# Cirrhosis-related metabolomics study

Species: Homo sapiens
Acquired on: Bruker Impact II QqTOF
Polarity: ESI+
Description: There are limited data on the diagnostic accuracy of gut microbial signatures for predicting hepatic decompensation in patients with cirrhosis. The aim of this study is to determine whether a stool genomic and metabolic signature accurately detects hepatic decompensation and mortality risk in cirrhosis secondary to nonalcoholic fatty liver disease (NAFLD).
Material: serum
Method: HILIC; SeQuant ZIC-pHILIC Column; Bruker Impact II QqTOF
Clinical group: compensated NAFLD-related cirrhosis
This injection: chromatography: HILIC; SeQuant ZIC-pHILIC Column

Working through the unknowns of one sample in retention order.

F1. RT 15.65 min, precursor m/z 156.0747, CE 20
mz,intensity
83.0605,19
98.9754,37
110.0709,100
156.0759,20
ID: Tentatively histidine, NC(Cc1c[nH]cn1)C(=O)O (C6H9N3O2, [M+H]+). Class: Carboxylic acids and derivatives. Estimated probability 0.69.
Peak formulas, by exact mass: 83.0605 C4H7N2+ (C2H3NO2 lost); 110.0709 C5H8N3+ (CH2O2 lost); 156.0759 precursor
Structure candidates for C6H9N3O2 [M+H]+, most likely first: histidine, NC(Cc1c[nH]cn1)C(=O)O (0.69); not listed (0.31)

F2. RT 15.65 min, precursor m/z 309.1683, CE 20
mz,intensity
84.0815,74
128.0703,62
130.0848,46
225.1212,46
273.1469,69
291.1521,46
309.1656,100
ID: [M+H]+ of C12H24N2O7; a weak lead is fructosyl-lysine, NC(CCCCNCC(=O)C(O)C(O)C(O)CO)C(=O)O or something close to it. Estimated probability 0.57.
Peak formulas, by exact mass: 84.0815 C5H10N+; 128.0703 C6H10NO2+; 130.0848 C6H12NO2+; 273.1469 C12H21N2O5+ (2 H2O lost); 291.1521 C12H23N2O6+ (H2O lost); 309.1656 precursor
Structure candidates for C12H24N2O7 [M+H]+, most likely first: fructosyl-lysine, NC(CCCCNCC(=O)C(O)C(O)C(O)CO)C(=O)O (0.38); NCCCCC(NCC1(O)OCC(O)C(O)C1O)C(=O)O (0.04); NC(CCCCNCC1(O)OCC(O)C(O)C1O)C(=O)O (0.03); not listed (0.55)

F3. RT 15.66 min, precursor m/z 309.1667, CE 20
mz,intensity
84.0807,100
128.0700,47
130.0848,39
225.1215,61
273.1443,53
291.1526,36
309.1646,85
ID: [M+H]+ of C12H24N2O7; a weak lead is fructosyl-lysine, NC(CCCCNCC(=O)C(O)C(O)C(O)CO)C(=O)O or something close to it. Estimated probability 0.57.
Peak formulas, by exact mass: 84.0807 C5H10N+; 128.0700 C6H10NO2+; 130.0848 C6H12NO2+; 225.1215 C11H17N2O3+ (CH8O4 lost); 273.1443 C12H21N2O5+ (2 H2O lost); 291.1526 C12H23N2O6+ (H2O lost); 309.1646 precursor
Structure candidates for C12H24N2O7 [M+H]+, most likely first: fructosyl-lysine, NC(CCCCNCC(=O)C(O)C(O)C(O)CO)C(=O)O (0.38); NCCCCC(NCC1(O)OCC(O)C(O)C1O)C(=O)O (0.04); NC(CCCCNCC1(O)OCC(O)C(O)C1O)C(=O)O (0.03); not listed (0.55)

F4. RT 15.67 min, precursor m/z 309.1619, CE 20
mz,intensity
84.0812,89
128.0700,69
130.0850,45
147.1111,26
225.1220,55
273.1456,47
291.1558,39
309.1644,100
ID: Tentative composition C12H25N2O7+. This scan alone may not settle the call. Estimated probability 0.88.
Peak formulas, by exact mass: 84.0812 C5H10N+; 128.0700 C6H10NO2+; 130.0850 C6H12NO2+; 147.1111 C6H15N2O2+; 225.1220 C11H17N2O3+ (CH8O4 lost); 273.1456 C12H21N2O5+ (2 H2O lost); 291.1558 C12H23N2O6+ (H2O lost); 309.1644 precursor
Structure candidates for C12H24N2O7 [M+H]+, most likely first: fructosyl-lysine, NC(CCCCNCC(=O)C(O)C(O)C(O)CO)C(=O)O (0.25); not listed (0.75)

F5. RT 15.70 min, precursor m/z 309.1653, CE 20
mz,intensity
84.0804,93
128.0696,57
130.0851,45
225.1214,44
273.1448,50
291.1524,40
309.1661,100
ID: Composition C12H25N2O7+; not identified further. This scan alone may not settle the call. Estimated probability 0.98.
Peak formulas, by exact mass: 84.0804 C5H10N+; 128.0696 C6H10NO2+; 130.0851 C6H12NO2+; 273.1448 C12H21N2O5+ (2 H2O lost); 291.1524 C12H23N2O6+ (H2O lost); 309.1661 precursor
Structure candidates for C12H24N2O7 [M+H]+, most likely first: fructosyl-lysine, NC(CCCCNCC(=O)C(O)C(O)C(O)CO)C(=O)O (0.27); not listed (0.73)

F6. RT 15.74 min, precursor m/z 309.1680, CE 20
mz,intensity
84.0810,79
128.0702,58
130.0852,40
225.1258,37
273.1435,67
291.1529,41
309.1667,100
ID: [M+H]+ of C12H24N2O7; a weak lead is fructosyl-lysine, NC(CCCCNCC(=O)C(O)C(O)C(O)CO)C(=O)O or something close to it. Estimated probability 0.57.
Peak formulas, by exact mass: 84.0810 C5H10N+; 128.0702 C6H10NO2+; 130.0852 C6H12NO2+; 225.1258 C11H17N2O3+ (CH8O4 lost); 273.1435 C12H21N2O5+ (2 H2O lost); 291.1529 C12H23N2O6+ (H2O lost); 309.1667 precursor
Structure candidates for C12H24N2O7 [M+H]+, most likely first: fructosyl-lysine, NC(CCCCNCC(=O)C(O)C(O)C(O)CO)C(=O)O (0.38); NCCCCC(NCC1(O)OCC(O)C(O)C1O)C(=O)O (0.04); NC(CCCCNCC1(O)OCC(O)C(O)C1O)C(=O)O (0.03); not listed (0.55)

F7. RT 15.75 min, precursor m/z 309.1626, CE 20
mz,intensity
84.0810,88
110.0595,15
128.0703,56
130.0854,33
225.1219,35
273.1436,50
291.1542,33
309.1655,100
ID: Composition C12H25N2O7+; not identified further. This scan alone may not settle the call. Estimated probability 0.95.
Peak formulas, by exact mass: 84.0810 C5H10N+; 110.0595 C6H8NO+; 128.0703 C6H10NO2+; 130.0854 C6H12NO2+; 225.1219 C11H17N2O3+ (CH8O4 lost); 273.1436 C12H21N2O5+ (2 H2O lost); 291.1542 C12H23N2O6+ (H2O lost); 309.1655 precursor
Structure candidates for C12H24N2O7 [M+H]+, most likely first: fructosyl-lysine, NC(CCCCNCC(=O)C(O)C(O)C(O)CO)C(=O)O (0.27); not listed (0.73)

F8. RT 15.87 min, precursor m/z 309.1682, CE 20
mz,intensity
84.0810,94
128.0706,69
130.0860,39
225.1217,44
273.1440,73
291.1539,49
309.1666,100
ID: [M+H]+ of C12H24N2O7; a weak lead is fructosyl-lysine, NC(CCCCNCC(=O)C(O)C(O)C(O)CO)C(=O)O or something close to it. Estimated probability 0.57.
Peak formulas, by exact mass: 84.0810 C5H10N+; 128.0706 C6H10NO2+; 130.0860 C6H12NO2+; 225.1217 C11H17N2O3+ (CH8O4 lost); 273.1440 C12H21N2O5+ (2 H2O lost); 291.1539 C12H23N2O6+ (H2O lost); 309.1666 precursor
Structure candidates for C12H24N2O7 [M+H]+, most likely first: fructosyl-lysine, NC(CCCCNCC(=O)C(O)C(O)C(O)CO)C(=O)O (0.38); NCCCCC(NCC1(O)OCC(O)C(O)C1O)C(=O)O (0.04); NC(CCCCNCC1(O)OCC(O)C(O)C1O)C(=O)O (0.03); not listed (0.55)

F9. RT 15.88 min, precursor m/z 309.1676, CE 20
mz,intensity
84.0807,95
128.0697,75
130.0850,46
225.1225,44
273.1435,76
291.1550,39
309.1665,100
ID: [M+H]+ of C12H24N2O7; a weak lead is fructosyl-lysine, NC(CCCCNCC(=O)C(O)C(O)C(O)CO)C(=O)O or something close to it. Estimated probability 0.57.
Peak formulas, by exact mass: 84.0807 C5H10N+; 128.0697 C6H10NO2+; 130.0850 C6H12NO2+; 225.1225 C11H17N2O3+ (CH8O4 lost); 273.1435 C12H21N2O5+ (2 H2O lost); 291.1550 C12H23N2O6+ (H2O lost); 309.1665 precursor
Structure candidates for C12H24N2O7 [M+H]+, most likely first: fructosyl-lysine, NC(CCCCNCC(=O)C(O)C(O)C(O)CO)C(=O)O (0.38); NCCCCC(NCC1(O)OCC(O)C(O)C1O)C(=O)O (0.04); NC(CCCCNCC1(O)OCC(O)C(O)C1O)C(=O)O (0.03); not listed (0.55)

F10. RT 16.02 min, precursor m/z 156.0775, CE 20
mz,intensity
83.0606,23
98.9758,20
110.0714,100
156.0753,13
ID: Tentatively histidine, NC(Cc1c[nH]cn1)C(=O)O (C6H9N3O2, [M+H]+). Class: Carboxylic acids and derivatives. Estimated probability 0.69.
Peak formulas, by exact mass: 83.0606 C4H7N2+ (C2H3NO2 lost); 110.0714 C5H8N3+ (CH2O2 lost); 156.0753 precursor
Structure candidates for C6H9N3O2 [M+H]+, most likely first: histidine, NC(Cc1c[nH]cn1)C(=O)O (0.69); not listed (0.31)

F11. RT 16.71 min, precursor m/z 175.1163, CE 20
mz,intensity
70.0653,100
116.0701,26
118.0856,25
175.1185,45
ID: [M+H]+ of C6H14N4O2; a weak lead is Arginine, NC(N)=NCCCC(N)C(=O)O or something close to it. Class: Carboxylic acids and derivatives. Estimated probability 0.53.
Peak formulas, by exact mass: 70.0653 C4H8N+; 116.0701 C5H10NO2+ (CH5N3 lost); 118.0856 C5H12NO2+ (CH3N3 lost); 175.1185 precursor
Structure candidates for C6H14N4O2 [M+H]+, most likely first: Arginine, NC(N)=NCCCC(N)C(=O)O (0.49); not listed (0.51)

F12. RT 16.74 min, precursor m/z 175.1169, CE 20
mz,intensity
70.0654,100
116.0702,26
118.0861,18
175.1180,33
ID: [M+H]+ of C6H14N4O2; a weak lead is Arginine, NC(N)=NCCCC(N)C(=O)O or something close to it. Class: Carboxylic acids and derivatives. Estimated probability 0.53.
Peak formulas, by exact mass: 70.0654 C4H8N+; 116.0702 C5H10NO2+ (CH5N3 lost); 118.0861 C5H12NO2+ (CH3N3 lost); 175.1180 precursor
Structure candidates for C6H14N4O2 [M+H]+, most likely first: Arginine, NC(N)=NCCCC(N)C(=O)O (0.49); not listed (0.51)

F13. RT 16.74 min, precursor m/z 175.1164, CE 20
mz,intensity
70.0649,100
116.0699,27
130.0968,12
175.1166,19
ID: [M+H]+ of C6H14N4O2; a weak lead is Arginine, NC(N)=NCCCC(N)C(=O)O or something close to it. Class: Carboxylic acids and derivatives. Estimated probability 0.67.
Peak formulas, by exact mass: 70.0649 C4H8N+; 116.0699 C5H10NO2+ (CH5N3 lost); 130.0968 C5H12N3O+ (CH3NO lost)
Structure candidates for C6H14N4O2 [M+H]+, most likely first: Arginine, NC(N)=NCCCC(N)C(=O)O (0.34); not listed (0.66)

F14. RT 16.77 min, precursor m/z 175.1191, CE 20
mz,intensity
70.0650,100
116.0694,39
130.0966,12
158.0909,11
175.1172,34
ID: Tentatively Arginine, NC(N)=NCCCC(N)C(=O)O (C6H14N4O2, [M+H]+). Class: Carboxylic acids and derivatives. Estimated probability 0.64.
Peak formulas, by exact mass: 70.0650 C4H8N+; 130.0966 C5H12N3O+ (CH3NO lost); 158.0909 C6H12N3O2+ (NH3 lost); 175.1172 precursor
Structure candidates for C6H14N4O2 [M+H]+, most likely first: Arginine, NC(N)=NCCCC(N)C(=O)O (0.64); not listed (0.36)

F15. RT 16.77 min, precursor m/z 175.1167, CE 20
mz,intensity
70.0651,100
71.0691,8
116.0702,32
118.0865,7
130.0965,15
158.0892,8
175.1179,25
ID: [M+H]+ of C6H14N4O2, probably Arginine, NC(N)=NCCCC(N)C(=O)O. Class: Carboxylic acids and derivatives. Estimated probability 0.84.
Peak formulas, by exact mass: 70.0651 C4H8N+; 116.0702 C5H10NO2+ (CH5N3 lost); 118.0865 C5H12NO2+ (CH3N3 lost); 130.0965 C5H12N3O+ (CH3NO lost); 175.1179 precursor
Structure candidates for C6H14N4O2 [M+H]+, most likely first: Arginine, NC(N)=NCCCC(N)C(=O)O (0.84); not listed (0.16)

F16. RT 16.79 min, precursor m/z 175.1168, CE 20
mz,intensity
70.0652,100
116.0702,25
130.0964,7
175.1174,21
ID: [M+H]+ of C6H14N4O2, probably Arginine, NC(N)=NCCCC(N)C(=O)O. Class: Carboxylic acids and derivatives. This scan alone may not settle the call. Estimated probability 0.77.
Peak formulas, by exact mass: 70.0652 C4H8N+; 116.0702 C5H10NO2+ (CH5N3 lost); 130.0964 C5H12N3O+ (CH3NO lost); 175.1174 precursor
Structure candidates for C6H14N4O2 [M+H]+, most likely first: Arginine, NC(N)=NCCCC(N)C(=O)O (0.77); not listed (0.23)

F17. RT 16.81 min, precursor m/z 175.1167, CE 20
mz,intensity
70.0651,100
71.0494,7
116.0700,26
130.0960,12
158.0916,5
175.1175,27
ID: [M+H]+ of C6H14N4O2, probably Arginine, NC(N)=NCCCC(N)C(=O)O. Class: Carboxylic acids and derivatives. Estimated probability 0.84.
Peak formulas, by exact mass: 70.0651 C4H8N+; 71.0494 C4H7O+; 116.0700 C5H10NO2+ (CH5N3 lost); 130.0960 C5H12N3O+ (CH3NO lost); 158.0916 C6H12N3O2+ (NH3 lost); 175.1175 precursor
Structure candidates for C6H14N4O2 [M+H]+, most likely first: Arginine, NC(N)=NCCCC(N)C(=O)O (0.84); not listed (0.16)

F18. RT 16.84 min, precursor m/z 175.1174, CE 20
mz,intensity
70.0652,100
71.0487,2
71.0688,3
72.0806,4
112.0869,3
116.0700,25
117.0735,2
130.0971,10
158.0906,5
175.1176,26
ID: [M+H]+ of C6H14N4O2; a weak lead is Arginine, NC(N)=NCCCC(N)C(=O)O or something close to it. Class: Carboxylic acids and derivatives. Estimated probability 0.67.
Peak formulas, by exact mass: 70.0652 C4H8N+; 72.0806 C4H10N+; 116.0700 C5H10NO2+ (CH5N3 lost); 130.0971 C5H12N3O+ (CH3NO lost); 158.0906 C6H12N3O2+ (NH3 lost); 175.1176 precursor
Structure candidates for C6H14N4O2 [M+H]+, most likely first: Arginine, NC(N)=NCCCC(N)C(=O)O (0.34); not listed (0.66)

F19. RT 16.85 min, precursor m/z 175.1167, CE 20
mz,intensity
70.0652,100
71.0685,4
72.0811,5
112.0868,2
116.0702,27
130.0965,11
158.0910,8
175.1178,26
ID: [M+H]+ of C6H14N4O2; a weak lead is Arginine, NC(N)=NCCCC(N)C(=O)O or something close to it. Class: Carboxylic acids and derivatives. Estimated probability 0.67.
Peak formulas, by exact mass: 70.0652 C4H8N+; 72.0811 C4H10N+; 116.0702 C5H10NO2+ (CH5N3 lost); 130.0965 C5H12N3O+ (CH3NO lost); 158.0910 C6H12N3O2+ (NH3 lost); 175.1178 precursor
Structure candidates for C6H14N4O2 [M+H]+, most likely first: Arginine, NC(N)=NCCCC(N)C(=O)O (0.34); not listed (0.66)

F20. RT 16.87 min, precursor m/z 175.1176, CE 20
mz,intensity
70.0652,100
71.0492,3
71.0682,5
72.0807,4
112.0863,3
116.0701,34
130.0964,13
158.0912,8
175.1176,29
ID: [M+H]+ of C6H14N4O2, probably Arginine, NC(N)=NCCCC(N)C(=O)O. Class: Carboxylic acids and derivatives. Estimated probability 0.85.
Peak formulas, by exact mass: 70.0652 C4H8N+; 116.0701 C5H10NO2+ (CH5N3 lost); 130.0964 C5H12N3O+ (CH3NO lost); 158.0912 C6H12N3O2+ (NH3 lost); 175.1176 precursor
Structure candidates for C6H14N4O2 [M+H]+, most likely first: Arginine, NC(N)=NCCCC(N)C(=O)O (0.85); not listed (0.15)

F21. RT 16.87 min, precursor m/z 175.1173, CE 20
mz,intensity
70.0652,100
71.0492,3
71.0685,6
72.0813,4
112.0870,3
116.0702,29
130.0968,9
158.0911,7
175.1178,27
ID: [M+H]+ of C6H14N4O2; a weak lead is Arginine, NC(N)=NCCCC(N)C(=O)O or something close to it. Class: Carboxylic acids and derivatives. Estimated probability 0.67.
Peak formulas, by exact mass: 70.0652 C4H8N+; 72.0813 C4H10N+; 116.0702 C5H10NO2+ (CH5N3 lost); 130.0968 C5H12N3O+ (CH3NO lost); 158.0911 C6H12N3O2+ (NH3 lost); 175.1178 precursor
Structure candidates for C6H14N4O2 [M+H]+, most likely first: Arginine, NC(N)=NCCCC(N)C(=O)O (0.34); not listed (0.66)

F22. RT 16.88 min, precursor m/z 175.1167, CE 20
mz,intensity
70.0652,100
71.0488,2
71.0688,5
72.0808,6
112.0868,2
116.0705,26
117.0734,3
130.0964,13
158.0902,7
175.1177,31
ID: [M+H]+ of C6H14N4O2, probably Arginine, NC(N)=NCCCC(N)C(=O)O. Class: Carboxylic acids and derivatives. Estimated probability 0.85.
Peak formulas, by exact mass: 70.0652 C4H8N+; 72.0808 C4H10N+; 116.0705 C5H10NO2+ (CH5N3 lost); 130.0964 C5H12N3O+ (CH3NO lost); 175.1177 precursor
Structure candidates for C6H14N4O2 [M+H]+, most likely first: Arginine, NC(N)=NCCCC(N)C(=O)O (0.85); not listed (0.15)
